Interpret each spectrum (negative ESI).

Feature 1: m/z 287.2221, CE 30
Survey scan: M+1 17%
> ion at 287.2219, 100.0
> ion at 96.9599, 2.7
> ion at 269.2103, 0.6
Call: Ion formula probably C16H31O4-. Eluted at 4.6 min.

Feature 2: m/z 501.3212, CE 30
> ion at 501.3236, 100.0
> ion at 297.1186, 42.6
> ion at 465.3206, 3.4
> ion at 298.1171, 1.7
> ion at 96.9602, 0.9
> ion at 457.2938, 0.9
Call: Ion formula probably C30H45O6-. A better scan would help confirm this. The spectrum may be mixed. Eluted at 4.6 min.

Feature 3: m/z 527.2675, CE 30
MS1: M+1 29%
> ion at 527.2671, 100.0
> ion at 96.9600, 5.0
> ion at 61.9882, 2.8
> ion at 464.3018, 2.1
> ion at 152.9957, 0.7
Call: Ion formula probably C27H43O8S-. This ion alone may not settle the call. Eluted at 4.5 min.

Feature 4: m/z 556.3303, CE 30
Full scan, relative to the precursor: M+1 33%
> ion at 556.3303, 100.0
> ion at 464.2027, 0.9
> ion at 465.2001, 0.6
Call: Ion formula probably C29H50NO7S-. This ion alone may not settle the call. Eluted at 4.4 min.

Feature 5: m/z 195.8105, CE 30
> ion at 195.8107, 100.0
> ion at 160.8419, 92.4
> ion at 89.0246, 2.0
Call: Likely inorganic or metal-containing ion. (p = 0.80). Eluted at 4.5 min.

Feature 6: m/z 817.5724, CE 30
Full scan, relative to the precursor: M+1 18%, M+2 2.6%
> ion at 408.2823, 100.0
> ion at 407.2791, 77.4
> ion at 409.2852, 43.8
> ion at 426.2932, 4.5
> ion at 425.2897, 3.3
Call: Composition C48H79O10-; not identified further. The selected precursor is its M+2 isotope peak. (p = 0.95). Eluted at 4.6 min.

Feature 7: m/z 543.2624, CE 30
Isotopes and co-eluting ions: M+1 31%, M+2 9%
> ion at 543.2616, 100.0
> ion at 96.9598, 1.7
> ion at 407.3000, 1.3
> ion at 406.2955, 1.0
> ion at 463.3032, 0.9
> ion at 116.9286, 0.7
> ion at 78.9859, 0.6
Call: C27H43O9S-; most likely C27H44O9S as [M-H]-. No structure assigned. Eluted at 4.4 min.

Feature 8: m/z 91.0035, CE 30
> ion at 44.9981, 100.0 CHO2- (loss of CH2O2)
Call: Ion formula probably C2H3O4-. A better scan would help confirm this. (p = 0.90) The spectrum may be mixed. Eluted at 4.6 min.

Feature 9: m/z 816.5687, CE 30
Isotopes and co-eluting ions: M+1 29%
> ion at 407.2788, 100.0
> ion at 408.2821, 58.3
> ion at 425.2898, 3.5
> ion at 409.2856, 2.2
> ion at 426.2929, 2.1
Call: Composition C48H79O10-; not identified further. The selected precursor is its M+1 isotope peak. (p = 0.96). Eluted at 4.6 min.

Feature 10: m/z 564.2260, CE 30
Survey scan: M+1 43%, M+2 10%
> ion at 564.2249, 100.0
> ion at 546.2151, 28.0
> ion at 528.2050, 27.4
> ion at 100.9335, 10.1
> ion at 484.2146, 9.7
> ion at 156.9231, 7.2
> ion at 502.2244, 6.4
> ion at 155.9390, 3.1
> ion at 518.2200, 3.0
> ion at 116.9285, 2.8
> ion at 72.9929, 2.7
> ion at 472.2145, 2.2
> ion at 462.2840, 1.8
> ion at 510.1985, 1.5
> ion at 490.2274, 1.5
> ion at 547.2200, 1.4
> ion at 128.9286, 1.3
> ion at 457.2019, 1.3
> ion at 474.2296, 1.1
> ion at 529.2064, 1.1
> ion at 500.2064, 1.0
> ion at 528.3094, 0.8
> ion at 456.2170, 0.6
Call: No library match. Formula: undetermined. Mass differences fit H2O to 546.2151, 2 H2O to 528.2050, CH2O2 to 518.2200. Eluted at 4.5 min.

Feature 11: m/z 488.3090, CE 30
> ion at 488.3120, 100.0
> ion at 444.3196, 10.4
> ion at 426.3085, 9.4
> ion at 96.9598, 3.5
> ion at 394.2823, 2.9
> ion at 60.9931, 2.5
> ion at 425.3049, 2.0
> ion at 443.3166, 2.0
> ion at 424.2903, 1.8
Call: Ion formula probably C29H43O6-. The selected precursor is its M+1 isotope peak. The spectrum may be mixed. Eluted at 4.6 min.

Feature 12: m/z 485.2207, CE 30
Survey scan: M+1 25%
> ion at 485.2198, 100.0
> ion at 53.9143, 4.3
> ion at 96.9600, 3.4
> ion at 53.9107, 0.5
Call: Ion formula probably C24H37O8S-. Eluted at 4.5 min.

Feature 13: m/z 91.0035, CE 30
> ion at 44.9981, 100.0 CHO2- (loss of CH2O2)
Call: Composition C2H3O4-; not identified further. A better scan would help confirm this. (p = 0.92) The spectrum may be mixed. Eluted at 4.6 min.

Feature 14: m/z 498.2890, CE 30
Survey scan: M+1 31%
> ion at 498.2881, 100.0 precursor
> ion at 89.0243, 1.8 C3H5O3-
> ion at 96.9602, 1.0 HO4S-
> ion at 492.2416, 0.8
Call: Ion formula probably C26H44NO6S-. A better scan would help confirm this. (p = 0.87). Eluted at 4.6 min.

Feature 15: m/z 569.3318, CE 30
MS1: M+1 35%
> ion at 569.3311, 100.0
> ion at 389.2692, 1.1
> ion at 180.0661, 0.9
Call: C33H46NO7-; most likely C33H47NO7 as [M-H]-. No structure assigned. The selected precursor is its M+1 isotope peak. (p = 0.76). Eluted at 4.5 min.

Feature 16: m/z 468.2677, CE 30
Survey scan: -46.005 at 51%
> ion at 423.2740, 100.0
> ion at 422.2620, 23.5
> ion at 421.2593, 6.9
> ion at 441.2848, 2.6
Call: Composition C25H39O8-; not identified further. Likely class: Steroids and steroid derivatives. The selected precursor is its M+1 isotope peak. (p = 0.95). Eluted at 4.4 min.

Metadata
Source: Mus musculus
MS platform: Thermo Orbitrap Exploris 120
Extract: 80% methanol-water
Treatment: saline control (gavage)
Material: ileal contents
Strain: C57BL/6J
Time: 8 weeks
Dose: 0 mg/kg
Study: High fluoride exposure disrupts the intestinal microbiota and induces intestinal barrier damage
